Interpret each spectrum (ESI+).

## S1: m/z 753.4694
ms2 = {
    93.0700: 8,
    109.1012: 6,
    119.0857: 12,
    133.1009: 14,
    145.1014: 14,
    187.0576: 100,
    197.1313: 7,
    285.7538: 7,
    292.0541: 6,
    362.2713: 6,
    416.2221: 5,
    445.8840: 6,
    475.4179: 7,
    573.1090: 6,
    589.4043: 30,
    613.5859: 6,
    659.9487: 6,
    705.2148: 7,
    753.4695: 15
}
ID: Tentative composition C46H66NaO7+. A better scan would help confirm this. It comes off at 7.9 min.
Assigned peaks: 753.4695 C46H66NaO7+ precursor | 197.1313 C15H17+ | 187.0576 C6H12NaO5+ | 145.1014 C11H13+ | 133.1009 C10H13+ | 119.0857 C9H11+ | 109.1012 C8H13+ | 93.0700 C7H9+
Chance of each structure for C46H66O7 [M+Na]+: 10% Myxoxanthophyll, CC(C=CC=C(C)C=CC=C(C)C=CC(OC1OC(C)C(O)C(O)C1O)C(C)(C)O)=CC=CC=C(C)C=CC=C(C)C=CC1=C(C)CC(O)CC1(C)C | 90% other

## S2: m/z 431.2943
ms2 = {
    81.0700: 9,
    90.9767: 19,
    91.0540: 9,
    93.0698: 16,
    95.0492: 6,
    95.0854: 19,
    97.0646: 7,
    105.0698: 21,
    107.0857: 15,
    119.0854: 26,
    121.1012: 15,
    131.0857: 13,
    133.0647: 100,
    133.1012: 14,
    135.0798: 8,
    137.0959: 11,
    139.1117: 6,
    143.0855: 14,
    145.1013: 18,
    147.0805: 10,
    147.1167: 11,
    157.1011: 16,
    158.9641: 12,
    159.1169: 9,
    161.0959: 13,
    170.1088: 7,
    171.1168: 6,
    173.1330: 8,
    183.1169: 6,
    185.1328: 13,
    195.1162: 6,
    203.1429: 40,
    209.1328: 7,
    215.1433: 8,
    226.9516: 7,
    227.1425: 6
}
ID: Ion C30H39O2+, likely [M+H]+ of C30H38O2; structure open. It comes off at 7.9 min.
Assigned peaks: 227.1425 C16H19O+ | 215.1433 C15H19O+ | 209.1328 C16H17+ | 203.1429 C14H19O+ | 195.1162 C15H15+ | 185.1328 C14H17+ | 183.1169 C14H15+ | 173.1330 C13H17+ | 171.1168 C13H15+ | 161.0959 C11H13O+ | 159.1169 C12H15+ | 157.1011 C12H13+ | 147.1167 C11H15+ | 147.0805 C10H11O+ | 145.1013 C11H13+ | 143.0855 C11H11+ | 139.1117 C9H15O+ | 137.0959 C9H13O+ | 135.0798 C9H11O+ | 133.1012 C10H13+ | 133.0647 C9H9O+ | 131.0857 C10H11+ | 121.1012 C9H13+ | 119.0854 C9H11+ | 107.0857 C8H11+ | 105.0698 C8H9+ | 97.0646 C6H9O+ | 95.0854 C7H11+ | 95.0492 C6H7O+ | 93.0698 C7H9+ | 91.0540 C7H7+ | 81.0700 C6H9+
Chance of each structure for C30H38O2 [M+H]+: 14% CC(C=O)=CC=CC(C)=CC=CC=C(C)C=CC=C(C)C=CC1=C(C)C(=O)CCC1(C)C (in silico) | 86% other

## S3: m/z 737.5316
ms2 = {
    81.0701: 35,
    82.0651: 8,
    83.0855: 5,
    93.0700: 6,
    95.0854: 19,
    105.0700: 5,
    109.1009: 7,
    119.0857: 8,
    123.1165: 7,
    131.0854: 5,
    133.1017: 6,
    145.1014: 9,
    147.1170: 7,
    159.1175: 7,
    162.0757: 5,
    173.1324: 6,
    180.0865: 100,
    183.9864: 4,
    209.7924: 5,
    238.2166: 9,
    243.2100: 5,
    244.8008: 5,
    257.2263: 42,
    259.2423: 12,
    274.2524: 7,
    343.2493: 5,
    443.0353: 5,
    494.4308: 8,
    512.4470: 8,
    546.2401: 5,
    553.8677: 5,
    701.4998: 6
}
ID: Formula candidates: C41H73N2O9+, score 0.19. Fragments with one fitting formula: 173.1324 C13H17+, 159.1175 C12H15+, 147.1170 C11H15+, 145.1014 C11H13+, 133.1017 C10H13+, 131.0854 C10H11+, 123.1165 C9H15+, 119.0857 C9H11+, 109.1009 C8H13+, 95.0854 C7H11+, 93.0700 C7H9+, 82.0651 C5H8N+, 81.0701 C6H9+. It comes off at 8.5 min.

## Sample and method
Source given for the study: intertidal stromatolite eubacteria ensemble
Acquired on: Q Exactive
Preparation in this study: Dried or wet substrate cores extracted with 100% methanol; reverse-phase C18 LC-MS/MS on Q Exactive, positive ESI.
Extract: methanol (100%)
Material: stromatolite substrate core
Method: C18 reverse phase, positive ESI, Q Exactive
Time: day 1
Setting: Middle of pool
Core depth: bottom
Dataset: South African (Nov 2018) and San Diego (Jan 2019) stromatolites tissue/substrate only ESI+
